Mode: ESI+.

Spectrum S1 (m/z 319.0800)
high [>25%]: [231.0644 [C13H11O4+ loss of C3H4O3] / 255.0642 [C15H11O4+ loss of CH2O2 + H2O] / 259.0595 [C14H11O5+ loss of C2H4O2] / 273.0759 [C15H13O5+ loss of CH2O2]]
mid [5-25%]: [121.9211 / 151.0386 [C8H7O3+] / 160.7980 / 174.9126 / 218.0569 / 245.0803 [C14H13O4+ loss of C2H2O3] / 271.7036 / 301.0674 / 319.0799 [C16H15O7+ precursor]]
Ion C16H15O7+, likely [M+H]+ of C16H14O7; structure open. It comes off at 37.0 min.

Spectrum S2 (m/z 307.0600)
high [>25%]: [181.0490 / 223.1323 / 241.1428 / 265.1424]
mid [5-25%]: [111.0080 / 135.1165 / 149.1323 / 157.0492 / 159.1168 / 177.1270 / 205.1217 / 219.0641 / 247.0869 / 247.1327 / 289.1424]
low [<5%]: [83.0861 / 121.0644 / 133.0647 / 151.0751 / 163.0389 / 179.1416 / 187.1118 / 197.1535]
Small ions: 111.0080 C5H3O3+. It comes off at 37.1 min.

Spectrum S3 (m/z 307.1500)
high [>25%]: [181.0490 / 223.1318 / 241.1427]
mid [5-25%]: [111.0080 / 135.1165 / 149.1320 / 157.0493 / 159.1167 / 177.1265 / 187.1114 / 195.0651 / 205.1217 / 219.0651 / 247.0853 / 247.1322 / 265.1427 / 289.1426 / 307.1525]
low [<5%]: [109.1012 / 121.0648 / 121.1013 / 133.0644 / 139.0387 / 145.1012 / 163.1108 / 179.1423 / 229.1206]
Small ions: 149.1320 C11H17+, 135.1165 C10H15+, 111.0080 C5H3O3+. It comes off at 37.1 min.

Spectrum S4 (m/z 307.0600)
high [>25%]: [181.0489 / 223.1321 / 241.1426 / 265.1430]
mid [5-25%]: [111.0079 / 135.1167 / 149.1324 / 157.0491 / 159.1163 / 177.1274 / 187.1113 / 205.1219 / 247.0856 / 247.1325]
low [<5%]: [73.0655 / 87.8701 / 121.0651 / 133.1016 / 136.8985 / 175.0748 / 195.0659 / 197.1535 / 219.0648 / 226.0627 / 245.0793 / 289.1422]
Small ions: 111.0079 C5H3O3+. It comes off at 37.0 min.

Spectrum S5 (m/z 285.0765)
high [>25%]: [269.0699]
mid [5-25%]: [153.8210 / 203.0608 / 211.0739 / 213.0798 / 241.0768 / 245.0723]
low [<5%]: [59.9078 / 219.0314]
Ion formula C16H13O5+; adduct and structure open. A better scan would help confirm this. Much of the strong signal is not assigned to this ion. It comes off at 37.1 min.

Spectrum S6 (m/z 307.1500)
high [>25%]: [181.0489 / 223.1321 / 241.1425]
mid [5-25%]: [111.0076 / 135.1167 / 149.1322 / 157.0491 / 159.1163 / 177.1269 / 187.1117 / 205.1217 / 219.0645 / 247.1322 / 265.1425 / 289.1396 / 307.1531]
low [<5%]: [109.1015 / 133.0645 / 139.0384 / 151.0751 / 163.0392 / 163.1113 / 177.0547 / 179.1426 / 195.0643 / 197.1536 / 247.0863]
Small ions: 149.1322 C11H17+, 135.1167 C10H15+, 111.0076 C5H3O3+. It comes off at 37.1 min.

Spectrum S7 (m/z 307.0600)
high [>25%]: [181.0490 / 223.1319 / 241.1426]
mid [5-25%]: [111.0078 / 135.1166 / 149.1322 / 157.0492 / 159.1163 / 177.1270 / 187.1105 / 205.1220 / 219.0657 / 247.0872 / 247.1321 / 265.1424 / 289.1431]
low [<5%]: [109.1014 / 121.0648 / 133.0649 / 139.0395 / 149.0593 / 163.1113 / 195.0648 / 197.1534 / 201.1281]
Small ions: 111.0078 C5H3O3+. It comes off at 37.1 min.

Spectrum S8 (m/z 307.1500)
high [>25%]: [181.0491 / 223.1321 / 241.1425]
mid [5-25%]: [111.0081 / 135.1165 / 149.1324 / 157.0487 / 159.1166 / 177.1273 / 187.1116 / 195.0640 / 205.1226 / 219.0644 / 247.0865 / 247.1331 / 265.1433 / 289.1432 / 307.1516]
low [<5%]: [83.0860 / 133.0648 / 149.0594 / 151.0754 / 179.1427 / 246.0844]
Small ions: 149.1324 C11H17+, 135.1165 C10H15+, 111.0081 C5H3O3+. It comes off at 37.0 min.

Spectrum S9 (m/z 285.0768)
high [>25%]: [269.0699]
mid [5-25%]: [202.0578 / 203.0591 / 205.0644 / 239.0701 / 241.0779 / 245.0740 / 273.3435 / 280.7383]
Tentative composition C16H13O5+. A better scan would help confirm this. Much of the strong signal is not assigned to this ion. It comes off at 37.0 min.

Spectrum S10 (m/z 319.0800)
high [>25%]: [231.0646 [C13H11O4+ loss of C3H4O3] / 255.0639 [C15H11O4+ loss of CH2O2 + H2O] / 259.0594 [C14H11O5+ loss of C2H4O2] / 273.0750 [C15H13O5+ loss of CH2O2]]
mid [5-25%]: [241.0490 [C14H9O4+ loss of C2H6O3] / 245.0812 [C14H13O4+ loss of C2H2O3] / 301.0688 [C16H13O6+ loss of H2O]]
low [<5%]: [50.0525 / 61.0022 / 70.0853 / 137.8209 / 144.0240 / 151.0389 / 257.0463]
Ion C16H15O7+, likely [M+H]+ of C16H14O7; structure open. It comes off at 37.1 min.

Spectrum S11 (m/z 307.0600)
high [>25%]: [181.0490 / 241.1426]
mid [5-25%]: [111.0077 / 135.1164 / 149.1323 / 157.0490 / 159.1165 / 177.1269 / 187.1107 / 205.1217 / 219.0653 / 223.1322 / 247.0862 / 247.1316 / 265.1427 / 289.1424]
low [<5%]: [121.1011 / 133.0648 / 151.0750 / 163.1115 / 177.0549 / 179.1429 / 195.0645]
Small ions: 111.0077 C5H3O3+. It comes off at 37.1 min.

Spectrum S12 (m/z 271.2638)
high [>25%]: [57.0707 [C4H9+] / 103.0756 [C5H11O2+] / 253.0487 / 271.2621 [C17H35O2+ precursor]]
mid [5-25%]: [55.0550 [C4H7+] / 69.0706 [C5H9+] / 71.0862 [C5H11+] / 81.0702 [C6H9+] / 83.0860 [C6H11+] / 85.1017 [C6H13+] / 95.0857 [C7H11+] / 97.1016 [C7H13+] / 109.1013 [C8H13+] / 117.0910 [C6H13O2+] / 121.1008 [C9H13+] / 149.1326 [C11H17+]]
low [<5%]: [59.0498 [C3H7O+] / 67.0549 [C5H7+] / 73.0652 [C4H9O+] / 88.0366 / 89.0602 / 89.9147 / 93.0702 [C7H9+] / 97.0651 [C6H9O+] / 101.0600 [C5H9O2+] / 107.0859 [C8H11+] / 111.0805 [C7H11O+] / 125.0960 [C8H13O+] / 131.1062 [C7H15O2+] / 135.1171 [C10H15+] / 139.1108 [C9H15O+] / 163.1483 / 215.1996 [C13H27O2+ loss of C4H8] / 257.0908]
Ion C17H35O2+, likely [M+H]+ of C17H34O2; structure open. Class: Fatty Acyls. It comes off at 37.0 min.
Ranked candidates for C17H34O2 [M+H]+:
- Methyl hexadecanoate, CCCCCCCCCCCCCCCC(=O)OC (37%)
- none of these (63%)

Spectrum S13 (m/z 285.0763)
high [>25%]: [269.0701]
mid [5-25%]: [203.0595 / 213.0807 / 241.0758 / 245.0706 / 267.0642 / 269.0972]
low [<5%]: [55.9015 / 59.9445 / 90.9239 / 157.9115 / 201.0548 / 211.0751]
Tentative composition C16H13O5+. A better scan would help confirm this. Much of the strong signal is not assigned to this ion. It comes off at 37.1 min.

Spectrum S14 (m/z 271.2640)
high [>25%]: [57.0707 [C4H9+] / 71.0862 [C5H11+] / 103.0756 [C5H11O2+] / 117.0910 [C6H13O2+] / 253.0486 / 271.2622 [C17H35O2+ precursor]]
mid [5-25%]: [55.0551 [C4H7+] / 69.0705 [C5H9+] / 81.0704 [C6H9+] / 83.0860 [C6H11+] / 85.1015 [C6H13+] / 95.0860 [C7H11+] / 97.0652 [C6H9O+] / 97.1015 [C7H13+] / 109.1015 [C8H13+]]
low [<5%]: [59.0052 / 59.0499 / 67.0550 [C5H7+] / 69.9136 / 71.0499 / 93.0701 [C7H9+] / 107.0851 [C8H11+] / 111.0806 [C7H11O+] / 121.1013 / 131.1066 [C7H15O2+] / 135.1164 [C10H15+] / 139.1118 [C9H15O+] / 145.1222 / 149.1322 [C11H17+] / 167.1428]
Ion C17H35O2+, likely [M+H]+ of C17H34O2; structure open. Class: Fatty Acyls. It comes off at 37.0 min.
Ranked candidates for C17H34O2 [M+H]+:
- Methyl hexadecanoate, CCCCCCCCCCCCCCCC(=O)OC (37%)
- none of these (63%)

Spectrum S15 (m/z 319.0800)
high [>25%]: [231.0646 [C13H11O4+ loss of C3H4O3] / 255.0642 [C15H11O4+ loss of CH2O2 + H2O] / 259.0595 [C14H11O5+ loss of C2H4O2] / 273.0753 [C15H13O5+ loss of CH2O2]]
mid [5-25%]: [171.0441 [C11H7O2+] / 241.0494 [C14H9O4+ loss of C2H6O3] / 245.0815 [C14H13O4+ loss of C2H2O3] / 301.0696 [C16H13O6+ loss of H2O]]
low [<5%]: [193.8011 / 229.0504 [C13H9O4+ loss of C3H6O3] / 233.0809 [C13H13O4+ loss of C3H2O3] / 257.0475]
Ion C16H15O7+, likely [M+H]+ of C16H14O7; structure open. It comes off at 37.1 min.

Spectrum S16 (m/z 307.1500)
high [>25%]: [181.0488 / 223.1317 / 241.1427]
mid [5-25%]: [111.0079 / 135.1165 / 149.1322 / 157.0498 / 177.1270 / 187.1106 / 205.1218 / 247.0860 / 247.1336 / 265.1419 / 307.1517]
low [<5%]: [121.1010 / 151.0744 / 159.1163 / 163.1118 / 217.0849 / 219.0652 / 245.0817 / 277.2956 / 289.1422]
Small ions: 149.1322 C11H17+, 135.1165 C10H15+, 111.0079 C5H3O3+. It comes off at 37.0 min.

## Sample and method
Organism: Streptomyces coelicolor
Instrument: Diones UltiMate 3000
Preparation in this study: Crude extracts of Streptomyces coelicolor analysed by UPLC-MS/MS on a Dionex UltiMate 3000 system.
Project: Streptomyces data August 2019
MassIVE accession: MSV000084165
